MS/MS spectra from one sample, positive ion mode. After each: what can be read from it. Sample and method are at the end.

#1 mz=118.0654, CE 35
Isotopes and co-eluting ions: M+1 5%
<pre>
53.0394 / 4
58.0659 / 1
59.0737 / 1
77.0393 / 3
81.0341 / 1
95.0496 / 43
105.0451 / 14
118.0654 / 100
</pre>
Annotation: Ion formula probably C8H8N+. Retention time: 2 s.

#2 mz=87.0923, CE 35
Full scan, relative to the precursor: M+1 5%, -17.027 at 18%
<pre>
53.0394 / 4
58.0659 / 3
70.0658 / 100 (C4H8N+ loss of NH3)
87.0922 / 30 (C4H11N2+ (precursor))
</pre>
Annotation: C4H11N2+; most likely C4H10N2 as [M+H]+. No structure assigned. Retention time: 3 s.
Structure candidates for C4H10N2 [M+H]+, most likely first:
- 2-methylprop-1-ene-1,1-diamine, CC(C)=C(N)N (11%)
- 1-imino-2-methylpropan-2-amine, CC(C)(N)C=N (4%)
- but-3-ene-1,1-diamine, C=CCC(N)N (4%)
- 2-(methylideneamino)propan-2-amine, C=NC(C)(C)N (4%)
- pyrrolidin-3-amine, NC1CCNC1 (3%)
- not listed (74%)

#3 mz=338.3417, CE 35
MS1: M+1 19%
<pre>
57.0707 / 21 (C4H9+)
69.0706 / 33 (C5H9+)
71.0863 / 17 (C5H11+)
81.0705 / 18 (C6H9+)
83.0862 / 34 (C6H11+)
95.0861 / 17 (C7H11+)
97.1017 / 25 (C7H13+)
303.3043 / 16
321.3151 / 23 (C22H41O+ loss of NH3)
338.3416 / 100 (C22H44NO+ (precursor))
</pre>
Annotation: C22H44NO+; most likely C22H43NO as [M+H]+. No structure assigned. Class: Fatty Acyls. Retention time: 4 s.

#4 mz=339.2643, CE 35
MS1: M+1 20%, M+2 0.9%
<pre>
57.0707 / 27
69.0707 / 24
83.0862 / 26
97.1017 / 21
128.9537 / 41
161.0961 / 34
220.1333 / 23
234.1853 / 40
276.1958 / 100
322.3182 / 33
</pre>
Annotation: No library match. No confident formula. Small ions: 161.0961 C11H13O+, 97.1017 C7H13+, 83.0862 C6H11+. Retention time: 4 s.

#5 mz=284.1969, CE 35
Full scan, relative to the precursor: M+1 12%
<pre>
56.0503 / 10 (C3H6N+)
57.0706 / 7 (C4H9+)
88.0763 / 7 (C4H10NO+ loss of C10H16N2O2)
146.9393 / 6
155.1888 / 7
193.1340 / 20 (C11H17N2O+ loss of C3H9NO2)
221.1288 / 11 (C12H17N2O2+ loss of C2H9NO)
239.1391 / 100 (C12H19N2O3+ loss of C2H7N)
284.1967 / 15 (C14H26N3O3+ (precursor))
</pre>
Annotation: Ion formula probably C14H26N3O3+. This scan alone may not settle the call. Retention time: 5 s.

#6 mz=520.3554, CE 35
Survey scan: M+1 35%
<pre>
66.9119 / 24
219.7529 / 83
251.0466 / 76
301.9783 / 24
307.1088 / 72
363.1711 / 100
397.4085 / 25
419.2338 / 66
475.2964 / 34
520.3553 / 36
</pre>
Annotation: Ion formula probably C30H51NO4P+. This scan alone may not settle the call. Retention time: 9 s.

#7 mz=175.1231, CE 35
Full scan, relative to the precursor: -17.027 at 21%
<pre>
68.9600 / 2
105.0703 / 2 (C8H9+ loss of C3H6N2)
160.0996 / 3 (C10H12N2+•)
175.1231 / 100 (C11H15N2+ (precursor))
</pre>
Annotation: The ion is C11H15N2+. Retention time: 9 s.
Structure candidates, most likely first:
- tocainide, Cc1cccc(C)c1NC(=O)C(C)N as [M+H-H2O]+ (30%)
- 2-ethyl-5,5-dimethylimidazo[1,2-a]pyridine, CCc1cn2c(n1)C=C=CC2(C)C as [M+H]+ (16%)
- 2-(1-phenylethyl)-4,5-dihydro-1H-imidazole, CC(C1=NCCN1)c1ccccc1 as [M+H]+ (3%)
- not listed (51%)

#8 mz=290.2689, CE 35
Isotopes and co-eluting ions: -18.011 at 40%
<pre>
56.0503 / 8 (C3H6N+)
58.0659 / 5 (C3H8N+)
74.0607 / 9 (C3H8NO+)
88.0764 / 9 (C4H10NO+)
128.9539 / 7
144.9276 / 14
158.8123 / 5
218.7695 / 23
242.2485 / 36 (C15H32NO+ loss of CH4O2)
290.2689 / 100 (C16H36NO3+ (precursor))
</pre>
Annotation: Ion formula probably C16H36NO3+. Retention time: 10 s.
Structure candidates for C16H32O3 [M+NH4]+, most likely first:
- 16-hydroxypalmitic acid, O=C(O)CCCCCCCCCCCCCCCO (30%)
- not listed (70%)

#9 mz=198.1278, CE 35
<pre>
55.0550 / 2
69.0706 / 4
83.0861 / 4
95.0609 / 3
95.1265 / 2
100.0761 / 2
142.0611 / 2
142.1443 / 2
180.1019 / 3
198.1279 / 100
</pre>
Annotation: Ion formula probably C14H16N+. The spectrum may be mixed. Retention time: 10 s.

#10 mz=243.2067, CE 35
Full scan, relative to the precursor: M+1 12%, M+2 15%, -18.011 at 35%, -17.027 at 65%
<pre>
74.1081 / 10
75.9235 / 11
75.9357 / 9
104.0543 / 9
144.9274 / 19
157.9290 / 11
163.1479 / 11 (C12H19+ loss of CH8N2O2)
180.1746 / 19 (C12H22N+ loss of CH5NO2)
226.1804 / 100 (C13H24NO2+ loss of NH3)
243.2068 / 18 (C13H27N2O2+ (precursor))
</pre>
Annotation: The ion is C13H27N2O2+. This scan alone may not settle the call. Retention time: 11 s.

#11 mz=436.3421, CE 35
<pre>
66.0945 / 18
73.9004 / 20
149.0235 / 100 (C8H5O3+)
253.0893 / 18
336.8104 / 20
409.7951 / 23
</pre>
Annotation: Ion formula probably C26H46NO4+. Retention time: 12 s.

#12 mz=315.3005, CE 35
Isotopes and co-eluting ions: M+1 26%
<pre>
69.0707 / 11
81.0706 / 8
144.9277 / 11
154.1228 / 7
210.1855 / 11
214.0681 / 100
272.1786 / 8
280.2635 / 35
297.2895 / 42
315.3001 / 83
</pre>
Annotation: Ion formula probably C18H39N2O2+. Retention time: 12 s.

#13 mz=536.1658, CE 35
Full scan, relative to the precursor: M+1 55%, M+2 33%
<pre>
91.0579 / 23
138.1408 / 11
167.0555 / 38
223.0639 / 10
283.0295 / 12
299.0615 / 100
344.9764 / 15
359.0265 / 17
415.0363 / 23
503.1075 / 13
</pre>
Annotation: Likely siloxane background ion. Retention time: 12 s.

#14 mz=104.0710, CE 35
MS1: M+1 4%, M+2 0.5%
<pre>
51.9332 / 4
57.0343 / 38 (C3H5O+ loss of CH5NO)
58.0659 / 13 (C3H8N+ loss of CH2O2)
62.9298 / 11
75.9286 / 5
86.0606 / 100 (C4H8NO+ loss of H2O)
88.0544 / 5
104.0710 / 96 (C4H10NO2+ (precursor))
</pre>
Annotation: [M+H]+ of C4H9NO2, probably 3-aminoisobutanoic acid, CC(CN)C(=O)O. Retention time: 13 s.
Structure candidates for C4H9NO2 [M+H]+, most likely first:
- 3-aminoisobutanoic acid, CC(CN)C(=O)O (79%)
- not listed (21%)

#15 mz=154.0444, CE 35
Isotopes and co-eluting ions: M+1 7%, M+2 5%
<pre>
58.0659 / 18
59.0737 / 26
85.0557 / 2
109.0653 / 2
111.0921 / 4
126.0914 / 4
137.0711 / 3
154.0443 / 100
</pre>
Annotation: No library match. No confident formula. Small ions: 109.0653 C7H9O+. Retention time: 14 s.

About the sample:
Mass spectrometer: Q Exactive
Study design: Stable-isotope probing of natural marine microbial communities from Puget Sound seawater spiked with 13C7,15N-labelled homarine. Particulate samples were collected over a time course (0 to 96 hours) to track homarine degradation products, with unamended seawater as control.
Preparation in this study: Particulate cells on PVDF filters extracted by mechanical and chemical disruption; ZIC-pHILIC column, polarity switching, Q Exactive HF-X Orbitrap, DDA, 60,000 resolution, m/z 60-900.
Time: 6 hours
Latitude and longitude as deposited: 48.15 N, 123.01 W
Method: HILIC positive mode DDA
Setting: Puget Sound seawater, 8 m depth, summer
Dose: 90 nM
Material: marine particulate matter on filter
Treatment: 13C7,15N-labelled homarine
Data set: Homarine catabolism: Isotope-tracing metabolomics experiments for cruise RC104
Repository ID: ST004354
